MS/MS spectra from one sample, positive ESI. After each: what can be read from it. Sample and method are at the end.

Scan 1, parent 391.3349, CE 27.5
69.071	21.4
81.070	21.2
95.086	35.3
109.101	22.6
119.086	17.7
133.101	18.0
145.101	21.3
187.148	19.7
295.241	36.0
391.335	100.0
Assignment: Tentative formulas, best first: C29H43+ (100% of fragment height). If C29H43+: main product ions: 295.241 C22H31+, 109.101 C8H13+, 95.086 C7H11+, 69.071 C5H9+.

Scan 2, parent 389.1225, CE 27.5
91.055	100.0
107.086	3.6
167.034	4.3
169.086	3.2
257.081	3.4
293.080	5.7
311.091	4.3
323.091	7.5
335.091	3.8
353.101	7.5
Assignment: Tentatively trichocarpin, O=C(OCc1ccccc1)c1cc(O)ccc1OC1OC(CO)C(O)C(O)C1O or a related isomer (C20H22O9, [M+H-H2O]+). Confidence 0.67.

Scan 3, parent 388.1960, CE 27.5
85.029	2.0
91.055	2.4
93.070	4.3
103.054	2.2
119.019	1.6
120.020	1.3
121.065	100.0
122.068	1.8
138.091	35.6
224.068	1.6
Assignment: Peaks explained: 138.091 C8H12NO+, 121.065 C8H9O+, 93.070 C7H9+. Best ion formula, uncertain: C18H30NO8+. Confidence 0.53.

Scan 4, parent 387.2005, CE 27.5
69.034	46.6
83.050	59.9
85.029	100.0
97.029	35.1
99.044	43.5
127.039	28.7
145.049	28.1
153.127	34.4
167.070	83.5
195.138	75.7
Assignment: Peaks explained: 195.138 C12H19O2+, 167.070 C9H11O3+, 99.044 C5H7O2+, 85.029 C4H5O2+, 83.050 C5H7O+, 69.034 C4H5O+. Likely formula C19H30O8 ([M+H]+, ion C19H31O8+). Confidence 0.75.

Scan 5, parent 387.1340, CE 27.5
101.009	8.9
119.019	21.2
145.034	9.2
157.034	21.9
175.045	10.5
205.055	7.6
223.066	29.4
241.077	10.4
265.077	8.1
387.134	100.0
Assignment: Precursor loses C6H10O4 to 241.077.

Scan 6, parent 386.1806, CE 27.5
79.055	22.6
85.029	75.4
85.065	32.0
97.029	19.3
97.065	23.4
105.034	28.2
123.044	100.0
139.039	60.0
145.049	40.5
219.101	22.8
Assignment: Assigned ions: 123.044 C7H7O2+, 85.029 C4H5O2+. Tentatively CC(=CCOC(=O)c1ccccc1)COC1OC(CO)C(O)C(O)C1O or a related isomer (C18H24O8, [M+NH4]+). Confidence 0.51.

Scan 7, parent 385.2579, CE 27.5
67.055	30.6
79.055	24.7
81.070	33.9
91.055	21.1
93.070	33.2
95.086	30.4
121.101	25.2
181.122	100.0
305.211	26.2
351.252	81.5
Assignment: Fragment formulas: 305.211 C19H29O3+, 181.122 C11H17O2+, 95.086 C7H11+, 93.070 C7H9+, 81.070 C6H9+, 67.055 C5H7+. Likely formula C21H36O6 ([M+H]+, ion C21H37O6+). Confidence 0.80.

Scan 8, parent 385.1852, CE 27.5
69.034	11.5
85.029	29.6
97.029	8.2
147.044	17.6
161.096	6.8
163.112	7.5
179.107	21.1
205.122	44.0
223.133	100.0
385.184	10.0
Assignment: Assigned ions: 223.133 C13H19O3+, 205.122 C13H17O2+, 179.107 C11H15O2+, 85.029 C4H5O2+. Likely formula C19H28O8 ([M+H]+, ion C19H29O8+). Confidence 0.79.

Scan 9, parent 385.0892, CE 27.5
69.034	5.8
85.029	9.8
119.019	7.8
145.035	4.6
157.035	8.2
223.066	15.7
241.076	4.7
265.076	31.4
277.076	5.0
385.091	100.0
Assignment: Small ions: 85.029 C4H5O2+, 69.034 C4H5O+.

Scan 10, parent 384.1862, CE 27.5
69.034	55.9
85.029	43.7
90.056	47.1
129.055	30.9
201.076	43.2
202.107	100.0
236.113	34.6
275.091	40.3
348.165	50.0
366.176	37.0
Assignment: Fragments: 366.176 C15H28NO9+, 348.165 C15H26NO8+, 202.107 C9H16NO4+, 201.076 C9H13O5+, 85.029 C4H5O2+, 69.034 C4H5O+. Best ion formula, uncertain: C15H30NO10+. Confidence 0.80.

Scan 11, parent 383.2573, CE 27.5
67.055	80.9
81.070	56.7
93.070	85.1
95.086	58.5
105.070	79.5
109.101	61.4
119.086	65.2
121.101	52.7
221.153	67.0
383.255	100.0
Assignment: Small ions: 119.086 C9H11+, 109.101 C8H13+, 105.070 C8H9+, 95.086 C7H11+, 93.070 C7H9+.

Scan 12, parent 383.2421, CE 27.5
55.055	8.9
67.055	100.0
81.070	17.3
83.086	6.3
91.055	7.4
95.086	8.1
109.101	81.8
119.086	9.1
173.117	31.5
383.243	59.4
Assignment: Tentative formulas, best first: C21H35O6+ (89% of fragment height). If C21H35O6+: peaks explained: 109.101 C8H13+, 67.055 C5H7+.

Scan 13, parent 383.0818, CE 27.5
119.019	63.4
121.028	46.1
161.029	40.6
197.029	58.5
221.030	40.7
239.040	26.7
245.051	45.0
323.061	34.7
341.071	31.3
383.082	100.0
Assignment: Precursor loses C2H4O2 to 323.061, C6H10O5 to 221.030.

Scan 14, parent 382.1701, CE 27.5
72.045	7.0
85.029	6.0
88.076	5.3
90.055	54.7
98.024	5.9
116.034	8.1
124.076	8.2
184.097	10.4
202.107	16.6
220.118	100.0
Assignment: Fragments: 220.118 C9H18NO5+, 202.107 C9H16NO4+, 90.055 C3H8NO2+. Tentatively CC(C)(COC1OC(CO)C(O)C(O)C1O)C(O)C(=O)NCCC(=O)O or a related isomer (C15H27NO10, [M+H]+). Confidence 0.67.
Possible structures for C15H27NO10 [M+H]+ (probability): CC(C)(COC1OC(CO)C(O)C(O)C1O)C(O)C(=O)NCCC(=O)O (0.23); none of these (0.77)

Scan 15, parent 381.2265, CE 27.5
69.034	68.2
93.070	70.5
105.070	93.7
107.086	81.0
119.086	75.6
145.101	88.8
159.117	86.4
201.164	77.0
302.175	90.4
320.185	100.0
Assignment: The ion is C21H33O6+. Confidence 0.93.
